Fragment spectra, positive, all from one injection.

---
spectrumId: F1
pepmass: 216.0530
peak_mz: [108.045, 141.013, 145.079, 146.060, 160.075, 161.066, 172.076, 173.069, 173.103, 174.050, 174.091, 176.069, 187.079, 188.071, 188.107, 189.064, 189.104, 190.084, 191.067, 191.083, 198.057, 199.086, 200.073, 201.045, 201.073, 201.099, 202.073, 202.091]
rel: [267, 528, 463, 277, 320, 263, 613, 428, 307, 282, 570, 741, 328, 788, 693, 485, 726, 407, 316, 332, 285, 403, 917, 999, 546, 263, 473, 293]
Low-mass fragments fit 108.045 C6H6NO+. No confident formula. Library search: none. RT = 2.7 min

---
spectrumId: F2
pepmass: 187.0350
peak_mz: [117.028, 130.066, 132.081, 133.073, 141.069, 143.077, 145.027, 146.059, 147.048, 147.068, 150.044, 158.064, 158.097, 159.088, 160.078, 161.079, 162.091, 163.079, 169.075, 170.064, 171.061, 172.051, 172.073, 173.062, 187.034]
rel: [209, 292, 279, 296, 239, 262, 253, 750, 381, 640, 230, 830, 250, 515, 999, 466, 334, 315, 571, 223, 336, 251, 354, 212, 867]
No confident formula. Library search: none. RT = 2.9 min

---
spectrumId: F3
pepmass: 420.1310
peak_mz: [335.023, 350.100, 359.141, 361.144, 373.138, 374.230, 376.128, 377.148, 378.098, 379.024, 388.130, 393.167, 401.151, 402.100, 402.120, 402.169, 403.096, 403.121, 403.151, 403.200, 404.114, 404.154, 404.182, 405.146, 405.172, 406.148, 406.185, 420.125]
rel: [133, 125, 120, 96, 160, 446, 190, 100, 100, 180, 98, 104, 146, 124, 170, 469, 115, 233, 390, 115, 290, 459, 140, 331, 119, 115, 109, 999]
Losses from the precursor: H2O to 402.120. No confident formula. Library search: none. RT = 2.7 min

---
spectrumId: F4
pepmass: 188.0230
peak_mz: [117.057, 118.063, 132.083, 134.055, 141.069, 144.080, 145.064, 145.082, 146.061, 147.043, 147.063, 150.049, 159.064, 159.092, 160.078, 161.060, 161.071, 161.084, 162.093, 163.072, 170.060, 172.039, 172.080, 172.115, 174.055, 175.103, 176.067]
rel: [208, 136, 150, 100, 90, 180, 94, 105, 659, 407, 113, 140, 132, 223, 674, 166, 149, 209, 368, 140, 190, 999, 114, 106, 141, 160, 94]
No confident formula. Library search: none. RT = 2.8 min

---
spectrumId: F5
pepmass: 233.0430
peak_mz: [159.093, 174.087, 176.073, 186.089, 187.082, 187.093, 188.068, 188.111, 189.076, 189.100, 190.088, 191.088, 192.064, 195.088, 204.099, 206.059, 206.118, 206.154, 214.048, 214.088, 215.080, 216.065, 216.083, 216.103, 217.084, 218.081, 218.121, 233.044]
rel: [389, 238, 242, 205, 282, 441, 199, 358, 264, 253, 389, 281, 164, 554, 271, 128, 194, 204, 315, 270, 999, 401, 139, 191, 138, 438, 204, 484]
No confident formula. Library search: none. RT = 2.9 min

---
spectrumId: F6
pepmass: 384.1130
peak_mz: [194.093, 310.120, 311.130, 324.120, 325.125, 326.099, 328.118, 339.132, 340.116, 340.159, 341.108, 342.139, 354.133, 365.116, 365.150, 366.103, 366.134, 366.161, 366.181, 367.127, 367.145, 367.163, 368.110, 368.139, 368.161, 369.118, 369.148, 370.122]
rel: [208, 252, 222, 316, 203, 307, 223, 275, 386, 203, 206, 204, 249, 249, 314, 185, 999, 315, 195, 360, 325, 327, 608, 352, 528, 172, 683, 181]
Losses from the precursor: H2O to 366.103, HNCO to 341.108. No confident formula. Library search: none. RT = 2.9 min

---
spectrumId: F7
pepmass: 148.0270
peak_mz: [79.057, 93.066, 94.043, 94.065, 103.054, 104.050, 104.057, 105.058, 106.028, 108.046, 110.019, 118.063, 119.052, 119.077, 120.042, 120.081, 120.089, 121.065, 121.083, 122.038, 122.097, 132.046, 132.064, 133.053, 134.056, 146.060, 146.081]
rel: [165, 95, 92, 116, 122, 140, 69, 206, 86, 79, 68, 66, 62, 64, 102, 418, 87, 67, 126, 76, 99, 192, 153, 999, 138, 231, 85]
No confident formula. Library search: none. RT = 2.8 min

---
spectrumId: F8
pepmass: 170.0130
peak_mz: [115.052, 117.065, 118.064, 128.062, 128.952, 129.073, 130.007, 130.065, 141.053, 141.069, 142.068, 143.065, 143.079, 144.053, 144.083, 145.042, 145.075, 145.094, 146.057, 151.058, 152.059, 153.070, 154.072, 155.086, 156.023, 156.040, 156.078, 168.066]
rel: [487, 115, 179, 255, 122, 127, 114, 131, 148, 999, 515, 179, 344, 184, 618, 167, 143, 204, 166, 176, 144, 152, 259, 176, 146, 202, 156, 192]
No confident formula. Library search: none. RT = 2.9 min

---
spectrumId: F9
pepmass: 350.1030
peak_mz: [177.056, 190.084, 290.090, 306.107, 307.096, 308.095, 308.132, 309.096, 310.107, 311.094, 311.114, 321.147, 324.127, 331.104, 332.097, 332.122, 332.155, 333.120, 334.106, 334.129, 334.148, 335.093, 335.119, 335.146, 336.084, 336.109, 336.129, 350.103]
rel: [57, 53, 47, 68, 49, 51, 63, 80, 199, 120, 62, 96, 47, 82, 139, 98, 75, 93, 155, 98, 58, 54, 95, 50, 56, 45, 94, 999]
Tentative composition C20H16NO5+. RT = 2.8 min

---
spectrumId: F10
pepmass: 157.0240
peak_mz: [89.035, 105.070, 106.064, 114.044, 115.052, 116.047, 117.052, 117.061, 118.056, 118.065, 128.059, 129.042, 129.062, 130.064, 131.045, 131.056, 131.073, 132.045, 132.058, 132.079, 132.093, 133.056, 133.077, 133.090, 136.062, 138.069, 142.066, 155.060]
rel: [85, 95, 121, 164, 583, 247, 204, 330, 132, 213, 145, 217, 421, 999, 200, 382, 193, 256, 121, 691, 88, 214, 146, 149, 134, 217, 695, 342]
No confident formula. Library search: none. RT = 2.9 min

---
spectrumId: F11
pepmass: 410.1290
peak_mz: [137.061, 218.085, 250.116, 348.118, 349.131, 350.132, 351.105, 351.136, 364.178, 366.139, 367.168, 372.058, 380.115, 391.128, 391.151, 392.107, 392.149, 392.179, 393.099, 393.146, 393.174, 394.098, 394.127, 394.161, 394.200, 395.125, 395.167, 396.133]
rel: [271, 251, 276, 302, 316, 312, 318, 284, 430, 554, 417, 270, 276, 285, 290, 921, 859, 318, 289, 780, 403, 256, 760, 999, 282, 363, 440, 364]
Losses from the precursor: CO2 to 366.139. Low-mass fragments fit 137.061 C8H9O2+. No confident formula. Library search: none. RT = 2.8 min

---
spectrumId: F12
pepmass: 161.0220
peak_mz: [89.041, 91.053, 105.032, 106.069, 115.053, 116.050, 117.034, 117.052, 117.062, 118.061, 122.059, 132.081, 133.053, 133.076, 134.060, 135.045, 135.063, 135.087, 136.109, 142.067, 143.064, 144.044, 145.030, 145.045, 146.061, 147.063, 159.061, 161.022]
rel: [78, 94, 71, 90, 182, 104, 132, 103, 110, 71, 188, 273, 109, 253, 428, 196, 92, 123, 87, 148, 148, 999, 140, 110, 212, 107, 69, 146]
No confident formula. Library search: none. RT = 2.8 min

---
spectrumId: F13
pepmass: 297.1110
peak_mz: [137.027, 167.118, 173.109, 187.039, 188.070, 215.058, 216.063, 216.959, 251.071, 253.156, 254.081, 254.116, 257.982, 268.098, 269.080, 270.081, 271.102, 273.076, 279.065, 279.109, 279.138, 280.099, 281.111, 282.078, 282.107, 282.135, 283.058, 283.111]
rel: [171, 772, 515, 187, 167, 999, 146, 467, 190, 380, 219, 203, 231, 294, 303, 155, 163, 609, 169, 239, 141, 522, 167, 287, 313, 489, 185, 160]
Losses from the precursor: C2H4 to 269.080. Low-mass fragments fit 167.118 C9H15N2O+. No confident formula. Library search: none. RT = 2.9 min

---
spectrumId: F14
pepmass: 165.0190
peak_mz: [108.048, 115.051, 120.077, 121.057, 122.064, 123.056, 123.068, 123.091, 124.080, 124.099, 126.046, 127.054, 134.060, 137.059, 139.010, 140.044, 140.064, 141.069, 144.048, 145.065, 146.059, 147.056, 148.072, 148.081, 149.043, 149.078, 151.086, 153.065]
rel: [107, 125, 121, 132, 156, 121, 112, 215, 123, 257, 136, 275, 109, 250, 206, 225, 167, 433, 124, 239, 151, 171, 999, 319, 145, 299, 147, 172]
No confident formula. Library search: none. RT = 2.8 min

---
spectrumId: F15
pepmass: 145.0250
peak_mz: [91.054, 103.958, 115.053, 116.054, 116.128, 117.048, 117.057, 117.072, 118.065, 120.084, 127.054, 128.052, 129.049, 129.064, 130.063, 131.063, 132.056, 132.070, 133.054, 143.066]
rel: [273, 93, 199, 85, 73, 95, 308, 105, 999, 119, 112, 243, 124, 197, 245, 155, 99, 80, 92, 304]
No confident formula. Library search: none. RT = 2.7 min

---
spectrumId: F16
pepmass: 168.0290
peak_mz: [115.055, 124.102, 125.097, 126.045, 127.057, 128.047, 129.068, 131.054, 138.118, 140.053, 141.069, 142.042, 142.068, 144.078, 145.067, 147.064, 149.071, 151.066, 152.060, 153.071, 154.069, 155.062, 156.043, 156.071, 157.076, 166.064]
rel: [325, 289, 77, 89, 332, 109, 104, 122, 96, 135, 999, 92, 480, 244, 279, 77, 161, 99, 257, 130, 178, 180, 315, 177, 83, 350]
No confident formula. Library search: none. RT = 2.8 min

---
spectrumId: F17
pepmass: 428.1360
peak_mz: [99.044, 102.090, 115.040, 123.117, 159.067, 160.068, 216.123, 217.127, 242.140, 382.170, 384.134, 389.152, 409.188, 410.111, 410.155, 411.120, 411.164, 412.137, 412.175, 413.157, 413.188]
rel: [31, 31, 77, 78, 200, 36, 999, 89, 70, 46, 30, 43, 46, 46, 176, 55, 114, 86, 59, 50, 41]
Low-mass fragments fit 159.067 C8H7N4+, 123.117 C9H15+, 115.040 C5H7O3+. No confident formula. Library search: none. RT = 2.9 min

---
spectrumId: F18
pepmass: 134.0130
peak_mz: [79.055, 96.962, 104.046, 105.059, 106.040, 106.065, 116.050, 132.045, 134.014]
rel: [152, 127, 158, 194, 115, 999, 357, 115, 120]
No confident formula. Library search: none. RT = 2.7 min

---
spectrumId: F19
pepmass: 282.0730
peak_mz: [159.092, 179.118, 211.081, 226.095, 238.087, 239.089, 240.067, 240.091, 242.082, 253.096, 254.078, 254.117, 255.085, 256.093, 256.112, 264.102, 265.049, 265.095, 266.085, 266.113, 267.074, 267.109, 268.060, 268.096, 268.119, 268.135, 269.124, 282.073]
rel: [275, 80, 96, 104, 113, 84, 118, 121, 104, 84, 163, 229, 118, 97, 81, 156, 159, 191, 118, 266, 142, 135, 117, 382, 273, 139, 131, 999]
Losses from the precursor: CO to 254.078. No confident formula. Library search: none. RT = 2.8 min

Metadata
Organism or sample type: Lecanicillium psalliotae
Acquired on: Xevo TQ MS
Strain: H35
Medium: coffee
Title: L psaliote H35 pure compared on three substrates
MassIVE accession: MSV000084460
